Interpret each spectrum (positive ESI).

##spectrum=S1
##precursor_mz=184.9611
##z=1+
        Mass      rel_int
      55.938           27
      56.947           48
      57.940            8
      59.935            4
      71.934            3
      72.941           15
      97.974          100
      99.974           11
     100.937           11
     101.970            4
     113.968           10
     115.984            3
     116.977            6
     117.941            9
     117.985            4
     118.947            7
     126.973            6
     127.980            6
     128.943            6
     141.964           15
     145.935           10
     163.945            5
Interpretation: Likely inorganic or metal-containing ion. (p = 0.65). RT 0.2 min.

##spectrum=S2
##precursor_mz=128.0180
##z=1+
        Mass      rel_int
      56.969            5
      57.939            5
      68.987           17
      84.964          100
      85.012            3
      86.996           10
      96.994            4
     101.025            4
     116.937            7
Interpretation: Likely inorganic or metal-containing ion. (p = 0.65). RT 0.4 min.

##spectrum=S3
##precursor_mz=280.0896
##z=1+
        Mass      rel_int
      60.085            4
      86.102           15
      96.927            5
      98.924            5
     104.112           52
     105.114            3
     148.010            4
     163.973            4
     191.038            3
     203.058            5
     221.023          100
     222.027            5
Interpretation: Composition C8H20NNaO6P+; not identified further. Much of the strong signal is not assigned to this ion. RT 0.6 min.

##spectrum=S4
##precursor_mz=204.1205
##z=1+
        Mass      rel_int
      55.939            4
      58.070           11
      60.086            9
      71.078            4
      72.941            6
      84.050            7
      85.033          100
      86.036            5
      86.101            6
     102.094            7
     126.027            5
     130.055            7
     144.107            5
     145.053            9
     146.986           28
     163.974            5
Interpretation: Ion formula probably C9H18NO4+. A better scan would help confirm this. Much of the strong signal is not assigned to this ion. RT 0.8 min.

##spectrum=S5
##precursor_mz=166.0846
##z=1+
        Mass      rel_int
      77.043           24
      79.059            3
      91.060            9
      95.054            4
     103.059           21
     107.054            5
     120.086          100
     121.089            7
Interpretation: Ion formula probably C9H12NO2+. A better scan would help confirm this. Much of the strong signal is not assigned to this ion. RT 1.6 min.

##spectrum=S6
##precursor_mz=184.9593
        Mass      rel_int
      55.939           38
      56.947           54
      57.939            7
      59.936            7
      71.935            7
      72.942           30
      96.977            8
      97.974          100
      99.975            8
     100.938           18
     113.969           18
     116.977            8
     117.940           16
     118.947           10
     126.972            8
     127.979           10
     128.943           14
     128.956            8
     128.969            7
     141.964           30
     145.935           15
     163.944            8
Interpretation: Likely inorganic or metal-containing ion. (p = 0.65). RT 1.8 min.

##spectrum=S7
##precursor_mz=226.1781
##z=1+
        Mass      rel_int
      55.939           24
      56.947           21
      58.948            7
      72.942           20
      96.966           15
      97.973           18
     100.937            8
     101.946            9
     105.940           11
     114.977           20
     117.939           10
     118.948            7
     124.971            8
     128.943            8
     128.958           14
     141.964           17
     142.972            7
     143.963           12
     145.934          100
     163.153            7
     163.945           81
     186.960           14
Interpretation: Likely inorganic or metal-containing ion. A better scan would help confirm this. (p = 0.78). RT 6.0 min.

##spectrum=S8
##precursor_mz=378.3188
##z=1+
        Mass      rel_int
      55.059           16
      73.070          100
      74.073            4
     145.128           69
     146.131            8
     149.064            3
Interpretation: Composition C20H44NO5+; not identified further. A better scan would help confirm this. Much of the strong signal is not assigned to this ion. RT 8.2 min.

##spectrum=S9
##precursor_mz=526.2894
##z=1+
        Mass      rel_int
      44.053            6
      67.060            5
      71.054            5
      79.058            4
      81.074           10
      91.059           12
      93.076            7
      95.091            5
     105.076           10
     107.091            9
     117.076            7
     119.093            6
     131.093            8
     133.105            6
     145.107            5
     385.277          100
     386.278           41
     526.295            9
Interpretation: Composition C27H45NO7P+; not identified further. A better scan would help confirm this. RT 8.2 min.

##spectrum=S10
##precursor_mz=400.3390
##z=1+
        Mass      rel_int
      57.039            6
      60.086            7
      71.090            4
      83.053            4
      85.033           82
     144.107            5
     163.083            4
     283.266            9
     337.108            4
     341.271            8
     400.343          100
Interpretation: Composition C23H46NO4+; not identified further. RT 8.3 min.

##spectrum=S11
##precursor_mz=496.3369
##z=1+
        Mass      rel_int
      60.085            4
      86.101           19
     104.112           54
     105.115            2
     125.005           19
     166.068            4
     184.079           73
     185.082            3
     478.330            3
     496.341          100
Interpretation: Composition C24H51NO7P+; not identified further. A better scan would help confirm this. Much of the strong signal is not assigned to this ion. RT 8.7 min.

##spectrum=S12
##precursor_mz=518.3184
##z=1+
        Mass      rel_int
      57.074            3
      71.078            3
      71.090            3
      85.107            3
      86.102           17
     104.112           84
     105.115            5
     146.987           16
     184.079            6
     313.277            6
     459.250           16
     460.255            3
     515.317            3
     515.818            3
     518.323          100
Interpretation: Composition C24H50NNaO7P+; not identified further. A better scan would help confirm this. RT 8.7 min.

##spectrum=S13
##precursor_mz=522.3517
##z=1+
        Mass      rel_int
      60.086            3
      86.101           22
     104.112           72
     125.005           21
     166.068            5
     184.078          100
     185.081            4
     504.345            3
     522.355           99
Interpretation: Composition C26H53NO7P+; not identified further. Much of the strong signal is not assigned to this ion. RT 8.9 min.

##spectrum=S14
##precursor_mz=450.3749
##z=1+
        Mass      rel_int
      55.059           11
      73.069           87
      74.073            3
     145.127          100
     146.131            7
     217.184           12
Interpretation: Ion formula probably C24H52NO6+. A better scan would help confirm this. Much of the strong signal is not assigned to this ion. RT 8.9 min.

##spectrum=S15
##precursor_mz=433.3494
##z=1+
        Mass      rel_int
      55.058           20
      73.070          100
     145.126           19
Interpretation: Ion formula probably C24H49O6+. This ion alone may not settle the call. Much of the strong signal is not assigned to this ion. RT 8.9 min.

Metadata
Organism: Mus musculus
Instrument: impact II
Method: reversed-phase C18, positive mode, Impact II QTOF
Project: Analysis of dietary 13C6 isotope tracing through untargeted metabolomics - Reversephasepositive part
